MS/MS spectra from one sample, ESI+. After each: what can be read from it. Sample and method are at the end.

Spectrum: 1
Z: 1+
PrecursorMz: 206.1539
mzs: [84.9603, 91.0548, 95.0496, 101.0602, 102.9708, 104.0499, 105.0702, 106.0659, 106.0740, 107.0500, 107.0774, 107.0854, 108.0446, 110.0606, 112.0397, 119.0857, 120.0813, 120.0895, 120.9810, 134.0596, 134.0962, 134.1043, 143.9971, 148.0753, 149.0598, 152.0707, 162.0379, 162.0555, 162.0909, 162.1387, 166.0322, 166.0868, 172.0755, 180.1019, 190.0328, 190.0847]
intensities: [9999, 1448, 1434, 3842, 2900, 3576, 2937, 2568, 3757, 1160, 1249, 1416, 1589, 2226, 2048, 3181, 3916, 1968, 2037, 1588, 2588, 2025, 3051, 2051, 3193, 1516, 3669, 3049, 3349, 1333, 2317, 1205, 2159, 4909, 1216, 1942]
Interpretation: Tentative composition C13H20NO+. Some main peaks are unassigned, so the spectrum may be mixed. Retention 10.4 min.

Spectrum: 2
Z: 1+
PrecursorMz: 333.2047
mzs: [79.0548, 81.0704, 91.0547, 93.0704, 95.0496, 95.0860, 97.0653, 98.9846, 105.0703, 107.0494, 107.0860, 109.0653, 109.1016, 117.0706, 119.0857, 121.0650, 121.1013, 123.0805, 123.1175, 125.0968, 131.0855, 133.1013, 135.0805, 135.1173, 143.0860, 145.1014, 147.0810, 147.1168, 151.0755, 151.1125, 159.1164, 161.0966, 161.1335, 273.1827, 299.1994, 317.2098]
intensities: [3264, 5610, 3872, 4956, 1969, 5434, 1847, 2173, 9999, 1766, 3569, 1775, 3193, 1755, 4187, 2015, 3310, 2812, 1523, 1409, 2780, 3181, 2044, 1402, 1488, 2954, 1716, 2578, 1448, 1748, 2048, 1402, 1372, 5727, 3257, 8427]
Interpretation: Tentative composition C20H29O4+. This scan alone may not settle the call. Retention 10.4 min.
Annotated peaks: 161.1335: C12H17+; 161.0966: C11H13O+; 159.1164: C12H15+; 151.1125: C10H15O+; 151.0755: C9H11O2+; 147.1168: C11H15+; 147.0810: C10H11O+; 145.1014: C11H13+; 143.0860: C11H11+; 135.1173: C10H15+; 135.0805: C9H11O+; 133.1013: C10H13+; 131.0855: C10H11+; 125.0968: C8H13O+; 123.1175: C9H15+; 123.0805: C8H11O+; 121.1013: C9H13+; 121.0650: C8H9O+; 119.0857: C9H11+; 117.0706: C9H9+; 109.1016: C8H13+; 109.0653: C7H9O+; 107.0860: C8H11+; 107.0494: C7H7O+; 105.0703: C8H9+; 97.0653: C6H9O+; 95.0860: C7H11+; 95.0496: C6H7O+; 93.0704: C7H9+; 91.0547: C7H7+; 81.0704: C6H9+; 79.0548: C6H7+

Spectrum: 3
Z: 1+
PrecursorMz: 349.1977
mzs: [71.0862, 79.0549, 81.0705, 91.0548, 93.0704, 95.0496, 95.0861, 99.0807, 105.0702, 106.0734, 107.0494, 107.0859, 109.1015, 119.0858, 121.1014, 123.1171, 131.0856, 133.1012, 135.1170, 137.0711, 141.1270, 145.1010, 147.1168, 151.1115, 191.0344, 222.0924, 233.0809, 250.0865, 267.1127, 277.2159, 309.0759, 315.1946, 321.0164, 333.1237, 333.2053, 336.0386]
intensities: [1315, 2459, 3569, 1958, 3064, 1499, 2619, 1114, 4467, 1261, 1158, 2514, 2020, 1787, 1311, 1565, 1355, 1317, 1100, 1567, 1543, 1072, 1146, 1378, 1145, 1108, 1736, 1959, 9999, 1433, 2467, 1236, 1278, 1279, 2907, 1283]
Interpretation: Tentative composition C18H30NaO5+. This ion alone may not settle the call. Retention 10.5 min.
Annotated peaks: 151.1115: C10H15O+; 147.1168: C11H15+; 145.1010: C11H13+; 141.1270: C9H17O+; 135.1170: C10H15+; 133.1012: C10H13+; 131.0856: C10H11+; 123.1171: C9H15+; 121.1014: C9H13+; 119.0858: C9H11+; 109.1015: C8H13+; 107.0859: C8H11+; 107.0494: C7H7O+; 105.0702: C8H9+; 99.0807: C6H11O+; 95.0861: C7H11+; 95.0496: C6H7O+; 93.0704: C7H9+; 91.0548: C7H7+; 81.0705: C6H9+; 79.0549: C6H7+; 71.0862: C5H11+

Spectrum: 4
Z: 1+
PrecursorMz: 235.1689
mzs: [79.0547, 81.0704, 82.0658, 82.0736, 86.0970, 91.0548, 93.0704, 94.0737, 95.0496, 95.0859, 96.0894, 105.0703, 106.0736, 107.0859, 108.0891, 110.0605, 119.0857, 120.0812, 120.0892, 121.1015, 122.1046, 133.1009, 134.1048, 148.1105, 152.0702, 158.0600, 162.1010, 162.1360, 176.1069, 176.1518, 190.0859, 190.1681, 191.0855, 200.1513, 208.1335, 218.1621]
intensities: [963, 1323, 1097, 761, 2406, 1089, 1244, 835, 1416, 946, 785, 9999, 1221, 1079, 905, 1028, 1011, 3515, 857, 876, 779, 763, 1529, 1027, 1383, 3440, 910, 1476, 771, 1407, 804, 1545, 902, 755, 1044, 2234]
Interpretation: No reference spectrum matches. Formula: undetermined. By mass alone: 133.1009 C10H13+, 121.1015 C9H13+, 119.0857 C9H11+, 107.0859 C8H11+, 105.0703 C8H9+, 95.0859 C7H11+, 95.0496 C6H7O+, 93.0704 C7H9+, 91.0548 C7H7+, 86.0970 C5H12N+, 81.0704 C6H9+, 79.0547 C6H7+. Retention 10.5 min.

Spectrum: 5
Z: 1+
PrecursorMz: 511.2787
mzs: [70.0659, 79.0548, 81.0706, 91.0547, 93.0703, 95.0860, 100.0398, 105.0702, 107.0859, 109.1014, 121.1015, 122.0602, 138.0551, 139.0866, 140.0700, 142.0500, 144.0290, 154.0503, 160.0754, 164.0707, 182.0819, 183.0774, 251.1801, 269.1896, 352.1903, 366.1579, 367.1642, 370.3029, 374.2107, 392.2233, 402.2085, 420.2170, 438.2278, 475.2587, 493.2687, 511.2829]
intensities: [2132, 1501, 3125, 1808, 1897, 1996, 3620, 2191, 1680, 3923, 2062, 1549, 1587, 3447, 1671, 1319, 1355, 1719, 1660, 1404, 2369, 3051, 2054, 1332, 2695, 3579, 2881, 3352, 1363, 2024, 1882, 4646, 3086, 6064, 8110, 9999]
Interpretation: Ion C29H39N2O6+, likely [M+H]+ of C29H38N2O6; structure open. This scan alone may not settle the call. Retention 10.5 min.
Annotated peaks: 511.2829: precursor; 475.2587: C29H35N2O4+ (loss of 2 H2O); 438.2278: C26H32NO5+ (loss of C3H7NO); 420.2170: C26H30NO4+ (loss of C3H9NO2); 392.2233: C25H30NO3+; 366.1579: C21H22N2O4+•; 352.1903: C22H26NO3+; 269.1896: C19H25O+; 251.1801: C19H23+; 183.0774: C8H11N2O3+; 182.0819: C9H12NO3+; 164.0707: C9H10NO2+; 160.0754: C10H10NO+; 154.0503: C7H8NO3+; 144.0290: C5H6NO4+; 142.0500: C6H8NO3+; 140.0700: C7H10NO2+; 139.0866: C7H11N2O+; 138.0551: C7H8NO2+; 122.0602: C7H8NO+; 121.1015: C9H13+; 109.1014: C8H13+; 107.0859: C8H11+; 105.0702: C8H9+; 100.0398: C4H6NO2+; 95.0860: C7H11+; 93.0703: C7H9+; 91.0547: C7H7+; 81.0706: C6H9+; 79.0548: C6H7+; 70.0659: C4H8N+

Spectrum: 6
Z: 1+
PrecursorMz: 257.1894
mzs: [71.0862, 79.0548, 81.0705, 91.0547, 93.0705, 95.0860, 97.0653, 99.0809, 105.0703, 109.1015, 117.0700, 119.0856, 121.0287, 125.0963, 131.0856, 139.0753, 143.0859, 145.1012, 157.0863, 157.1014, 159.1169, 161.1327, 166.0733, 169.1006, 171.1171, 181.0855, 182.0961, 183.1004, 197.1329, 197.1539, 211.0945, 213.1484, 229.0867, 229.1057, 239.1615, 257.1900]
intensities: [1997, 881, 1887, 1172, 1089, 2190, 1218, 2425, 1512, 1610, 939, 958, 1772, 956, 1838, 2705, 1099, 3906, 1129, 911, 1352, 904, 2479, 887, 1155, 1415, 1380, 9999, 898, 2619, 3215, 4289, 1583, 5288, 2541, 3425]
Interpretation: Tentative composition C18H25O+. This ion alone may not settle the call. Some main peaks are unassigned, so the spectrum may be mixed. Retention 10.5 min.

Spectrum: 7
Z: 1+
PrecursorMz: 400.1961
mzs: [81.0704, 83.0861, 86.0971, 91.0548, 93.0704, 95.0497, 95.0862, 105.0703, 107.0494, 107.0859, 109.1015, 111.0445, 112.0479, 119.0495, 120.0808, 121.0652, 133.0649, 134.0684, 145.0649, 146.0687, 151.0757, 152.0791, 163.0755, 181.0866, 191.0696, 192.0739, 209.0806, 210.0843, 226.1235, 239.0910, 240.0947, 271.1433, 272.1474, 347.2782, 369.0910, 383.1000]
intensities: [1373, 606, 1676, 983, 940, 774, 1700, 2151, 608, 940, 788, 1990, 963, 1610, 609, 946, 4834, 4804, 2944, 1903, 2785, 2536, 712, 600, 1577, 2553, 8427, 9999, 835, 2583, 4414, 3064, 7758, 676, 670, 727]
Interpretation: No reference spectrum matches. Formula: undetermined. By mass alone: 151.0757 C9H11O2+, 121.0652 C8H9O+, 120.0808 C8H10N+, 111.0445 C6H7O2+, 109.1015 C8H13+, 107.0859 C8H11+, 107.0494 C7H7O+, 105.0703 C8H9+, 95.0862 C7H11+, 95.0497 C6H7O+, 93.0704 C7H9+, 91.0548 C7H7+, 83.0861 C6H11+, 81.0704 C6H9+. Retention 10.5 min.

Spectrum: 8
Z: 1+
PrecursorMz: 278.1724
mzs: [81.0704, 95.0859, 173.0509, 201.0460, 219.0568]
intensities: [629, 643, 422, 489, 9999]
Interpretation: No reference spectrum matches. Formula: undetermined. By mass alone: 95.0859 C7H11+, 81.0704 C6H9+. Retention 10.5 min.

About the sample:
Acquired on: Q Exactive
Extract: methanol
Run type: medium control
Medium: YMS
Data set: Comparative genomics metabolomics analysis of Streptomyces species
MassIVE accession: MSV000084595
